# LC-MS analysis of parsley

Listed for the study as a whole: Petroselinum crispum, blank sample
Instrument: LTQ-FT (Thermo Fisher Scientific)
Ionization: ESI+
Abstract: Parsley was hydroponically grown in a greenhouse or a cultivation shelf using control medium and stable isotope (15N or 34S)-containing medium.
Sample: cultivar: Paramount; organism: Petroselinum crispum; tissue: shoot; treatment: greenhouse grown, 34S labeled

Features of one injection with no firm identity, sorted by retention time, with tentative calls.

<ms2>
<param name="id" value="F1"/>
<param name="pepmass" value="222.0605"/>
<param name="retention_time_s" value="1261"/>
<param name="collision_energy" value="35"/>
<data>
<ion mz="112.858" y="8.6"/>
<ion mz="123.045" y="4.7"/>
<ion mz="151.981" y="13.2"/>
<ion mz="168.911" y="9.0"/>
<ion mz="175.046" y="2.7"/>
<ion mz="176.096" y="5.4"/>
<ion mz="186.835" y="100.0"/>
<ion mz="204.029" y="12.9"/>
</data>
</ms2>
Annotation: Tentative composition C7H12NO7+. This scan alone may not settle the call. Much of the strong signal is not assigned to this ion.

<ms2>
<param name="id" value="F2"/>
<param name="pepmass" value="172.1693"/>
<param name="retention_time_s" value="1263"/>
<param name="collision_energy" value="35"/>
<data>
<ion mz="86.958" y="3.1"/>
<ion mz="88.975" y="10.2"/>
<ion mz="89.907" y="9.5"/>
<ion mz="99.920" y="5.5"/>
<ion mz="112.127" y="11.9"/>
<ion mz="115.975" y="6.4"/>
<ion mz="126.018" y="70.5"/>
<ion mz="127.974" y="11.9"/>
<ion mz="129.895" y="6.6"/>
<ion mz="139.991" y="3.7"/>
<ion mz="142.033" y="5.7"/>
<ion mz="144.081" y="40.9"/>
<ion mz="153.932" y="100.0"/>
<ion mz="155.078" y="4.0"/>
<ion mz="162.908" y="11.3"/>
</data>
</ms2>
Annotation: Tentative composition C10H22NO+. Much of the strong signal is not assigned to this ion. The spectrum may be mixed.

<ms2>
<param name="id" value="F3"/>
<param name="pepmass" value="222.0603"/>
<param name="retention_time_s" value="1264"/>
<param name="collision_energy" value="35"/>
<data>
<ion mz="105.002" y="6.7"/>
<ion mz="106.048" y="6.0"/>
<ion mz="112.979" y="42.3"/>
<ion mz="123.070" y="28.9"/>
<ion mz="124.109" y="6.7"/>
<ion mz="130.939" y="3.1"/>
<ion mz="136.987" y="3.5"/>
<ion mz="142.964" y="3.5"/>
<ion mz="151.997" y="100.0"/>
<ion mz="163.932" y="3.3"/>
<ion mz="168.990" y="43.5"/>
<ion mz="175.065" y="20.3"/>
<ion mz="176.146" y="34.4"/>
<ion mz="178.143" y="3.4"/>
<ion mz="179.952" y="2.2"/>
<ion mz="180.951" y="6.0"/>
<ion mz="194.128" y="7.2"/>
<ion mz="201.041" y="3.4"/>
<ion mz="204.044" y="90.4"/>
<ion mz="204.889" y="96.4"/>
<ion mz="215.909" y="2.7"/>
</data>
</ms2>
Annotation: Tentative composition C7H12NO7+. This scan alone may not settle the call. Much of the strong signal is not assigned to this ion.

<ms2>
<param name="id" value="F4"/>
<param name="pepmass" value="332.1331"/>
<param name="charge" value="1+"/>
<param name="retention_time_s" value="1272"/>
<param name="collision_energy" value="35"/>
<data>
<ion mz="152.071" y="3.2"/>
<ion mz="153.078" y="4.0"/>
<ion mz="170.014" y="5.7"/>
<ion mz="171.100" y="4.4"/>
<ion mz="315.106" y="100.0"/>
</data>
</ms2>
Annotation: Mass differences fit NH3 to 315.106.

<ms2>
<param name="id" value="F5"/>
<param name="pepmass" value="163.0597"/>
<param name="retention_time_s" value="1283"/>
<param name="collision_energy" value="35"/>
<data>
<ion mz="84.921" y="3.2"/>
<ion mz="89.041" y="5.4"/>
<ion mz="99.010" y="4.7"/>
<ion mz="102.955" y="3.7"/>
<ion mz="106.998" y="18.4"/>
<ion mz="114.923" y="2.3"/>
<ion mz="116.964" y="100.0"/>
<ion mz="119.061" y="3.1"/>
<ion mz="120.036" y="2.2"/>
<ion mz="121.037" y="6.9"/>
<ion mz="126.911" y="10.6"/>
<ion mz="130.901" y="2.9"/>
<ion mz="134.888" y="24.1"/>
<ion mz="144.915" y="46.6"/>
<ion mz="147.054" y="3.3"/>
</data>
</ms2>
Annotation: Mass differences fit C4H8 to 106.998. Tentative composition C6H11O5+. Much of the strong signal is not assigned to this ion.

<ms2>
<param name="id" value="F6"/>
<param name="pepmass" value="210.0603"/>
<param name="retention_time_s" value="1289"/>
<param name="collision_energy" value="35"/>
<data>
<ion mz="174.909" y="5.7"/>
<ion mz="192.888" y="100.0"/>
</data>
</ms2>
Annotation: Composition C6H12NO7+; not identified further. This scan alone may not settle the call. Much of the strong signal is not assigned to this ion.

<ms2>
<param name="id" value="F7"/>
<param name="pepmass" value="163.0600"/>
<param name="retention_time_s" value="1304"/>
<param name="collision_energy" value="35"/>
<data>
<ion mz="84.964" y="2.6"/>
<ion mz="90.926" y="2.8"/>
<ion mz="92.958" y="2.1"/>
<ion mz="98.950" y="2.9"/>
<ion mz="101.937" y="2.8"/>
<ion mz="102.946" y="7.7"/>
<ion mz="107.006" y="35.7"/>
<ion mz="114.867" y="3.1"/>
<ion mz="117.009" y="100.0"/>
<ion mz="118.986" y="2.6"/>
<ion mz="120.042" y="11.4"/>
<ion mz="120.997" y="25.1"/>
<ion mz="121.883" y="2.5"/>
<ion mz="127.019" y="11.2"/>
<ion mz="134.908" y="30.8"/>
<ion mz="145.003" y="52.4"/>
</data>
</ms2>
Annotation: Tentative composition C6H11O5+. This scan alone may not settle the call. Much of the strong signal is not assigned to this ion.

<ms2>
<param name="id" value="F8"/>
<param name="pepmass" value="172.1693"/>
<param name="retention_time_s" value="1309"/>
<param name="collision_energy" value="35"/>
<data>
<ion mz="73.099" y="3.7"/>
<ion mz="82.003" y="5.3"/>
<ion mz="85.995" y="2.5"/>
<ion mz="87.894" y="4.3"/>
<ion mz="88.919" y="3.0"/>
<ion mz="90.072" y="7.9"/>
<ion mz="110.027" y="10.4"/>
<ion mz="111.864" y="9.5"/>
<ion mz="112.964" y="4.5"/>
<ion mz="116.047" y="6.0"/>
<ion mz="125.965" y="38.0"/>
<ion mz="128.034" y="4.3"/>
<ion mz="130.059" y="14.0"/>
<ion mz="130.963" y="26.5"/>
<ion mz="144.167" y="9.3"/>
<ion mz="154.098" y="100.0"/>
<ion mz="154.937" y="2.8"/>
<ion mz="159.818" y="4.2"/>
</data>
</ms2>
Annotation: Tentative composition C10H22NO+. Much of the strong signal is not assigned to this ion.

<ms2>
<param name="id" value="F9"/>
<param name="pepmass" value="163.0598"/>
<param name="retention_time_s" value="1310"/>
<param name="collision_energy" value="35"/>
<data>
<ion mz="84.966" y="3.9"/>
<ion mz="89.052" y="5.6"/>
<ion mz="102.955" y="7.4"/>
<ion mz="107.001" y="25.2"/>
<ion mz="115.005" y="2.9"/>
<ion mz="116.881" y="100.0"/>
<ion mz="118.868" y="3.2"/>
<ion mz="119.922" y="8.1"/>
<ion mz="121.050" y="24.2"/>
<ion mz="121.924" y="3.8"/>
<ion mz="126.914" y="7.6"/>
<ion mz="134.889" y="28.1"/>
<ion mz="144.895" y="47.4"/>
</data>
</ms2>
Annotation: Tentative composition C6H11O5+. Much of the strong signal is not assigned to this ion. The spectrum may be mixed.

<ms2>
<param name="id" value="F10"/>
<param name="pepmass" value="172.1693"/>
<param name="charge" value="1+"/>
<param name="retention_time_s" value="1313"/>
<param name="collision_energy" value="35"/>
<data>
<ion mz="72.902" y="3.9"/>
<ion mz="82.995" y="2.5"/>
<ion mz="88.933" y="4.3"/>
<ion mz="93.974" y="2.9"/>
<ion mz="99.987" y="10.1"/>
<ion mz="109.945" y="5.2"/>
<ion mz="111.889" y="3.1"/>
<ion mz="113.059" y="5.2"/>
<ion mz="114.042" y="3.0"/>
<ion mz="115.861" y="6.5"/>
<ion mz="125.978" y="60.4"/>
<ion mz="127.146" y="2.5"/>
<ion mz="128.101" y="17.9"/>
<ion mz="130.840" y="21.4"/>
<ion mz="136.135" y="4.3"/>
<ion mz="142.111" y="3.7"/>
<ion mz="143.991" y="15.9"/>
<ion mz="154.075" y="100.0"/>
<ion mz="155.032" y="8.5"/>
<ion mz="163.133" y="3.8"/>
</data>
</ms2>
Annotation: Tentative composition C10H22NO+. Much of the strong signal is not assigned to this ion. The spectrum may be mixed.

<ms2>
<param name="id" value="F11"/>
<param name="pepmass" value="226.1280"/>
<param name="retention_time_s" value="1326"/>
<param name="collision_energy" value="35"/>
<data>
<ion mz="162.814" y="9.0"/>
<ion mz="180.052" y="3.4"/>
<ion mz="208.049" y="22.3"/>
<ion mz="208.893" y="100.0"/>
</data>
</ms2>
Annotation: Tentative composition C8H20NO6+. This scan alone may not settle the call. Much of the strong signal is not assigned to this ion.

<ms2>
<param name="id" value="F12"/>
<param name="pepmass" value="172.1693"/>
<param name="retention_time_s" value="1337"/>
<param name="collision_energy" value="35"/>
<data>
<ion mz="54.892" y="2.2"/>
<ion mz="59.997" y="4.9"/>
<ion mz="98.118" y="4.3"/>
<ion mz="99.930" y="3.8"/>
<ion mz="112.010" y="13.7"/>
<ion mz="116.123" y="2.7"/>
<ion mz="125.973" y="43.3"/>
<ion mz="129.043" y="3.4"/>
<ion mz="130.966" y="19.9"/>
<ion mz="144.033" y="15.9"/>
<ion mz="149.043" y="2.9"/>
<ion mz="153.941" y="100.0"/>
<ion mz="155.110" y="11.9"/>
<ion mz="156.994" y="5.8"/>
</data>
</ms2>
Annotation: Tentative composition C10H22NO+. This scan alone may not settle the call. Much of the strong signal is not assigned to this ion.

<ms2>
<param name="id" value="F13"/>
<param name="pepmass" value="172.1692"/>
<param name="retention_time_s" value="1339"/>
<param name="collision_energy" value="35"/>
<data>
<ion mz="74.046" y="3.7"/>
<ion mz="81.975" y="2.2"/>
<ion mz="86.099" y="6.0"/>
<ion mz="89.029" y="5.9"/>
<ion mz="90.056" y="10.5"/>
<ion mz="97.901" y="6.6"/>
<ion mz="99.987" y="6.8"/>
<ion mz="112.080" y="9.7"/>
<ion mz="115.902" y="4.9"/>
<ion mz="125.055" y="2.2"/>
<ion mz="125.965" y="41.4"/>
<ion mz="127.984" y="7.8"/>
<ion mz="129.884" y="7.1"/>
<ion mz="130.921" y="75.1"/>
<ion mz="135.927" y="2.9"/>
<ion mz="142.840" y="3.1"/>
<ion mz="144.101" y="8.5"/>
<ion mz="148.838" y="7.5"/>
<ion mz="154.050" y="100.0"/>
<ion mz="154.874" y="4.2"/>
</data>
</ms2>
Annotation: Tentative composition C10H22NO+. Much of the strong signal is not assigned to this ion. The spectrum may be mixed.

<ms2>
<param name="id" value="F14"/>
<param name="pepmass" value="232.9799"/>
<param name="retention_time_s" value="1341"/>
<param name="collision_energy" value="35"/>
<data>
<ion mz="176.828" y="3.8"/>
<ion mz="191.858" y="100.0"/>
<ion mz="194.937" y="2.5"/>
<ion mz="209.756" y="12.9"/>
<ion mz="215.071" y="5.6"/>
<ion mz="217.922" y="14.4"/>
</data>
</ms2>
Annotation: Likely inorganic or metal-containing ion.

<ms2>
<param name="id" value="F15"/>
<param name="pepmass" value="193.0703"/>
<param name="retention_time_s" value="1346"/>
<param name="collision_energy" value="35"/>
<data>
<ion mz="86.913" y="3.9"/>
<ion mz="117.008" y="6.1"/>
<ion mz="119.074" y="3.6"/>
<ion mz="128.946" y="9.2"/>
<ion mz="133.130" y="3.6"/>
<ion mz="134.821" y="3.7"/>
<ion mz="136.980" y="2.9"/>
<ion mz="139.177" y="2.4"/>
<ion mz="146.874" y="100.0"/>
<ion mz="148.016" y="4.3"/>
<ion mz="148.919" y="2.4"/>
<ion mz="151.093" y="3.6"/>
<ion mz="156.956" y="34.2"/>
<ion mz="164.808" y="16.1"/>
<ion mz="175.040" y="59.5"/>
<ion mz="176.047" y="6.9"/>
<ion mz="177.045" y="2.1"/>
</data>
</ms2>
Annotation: Tentative composition C7H13O6+. This scan alone may not settle the call. Much of the strong signal is not assigned to this ion.
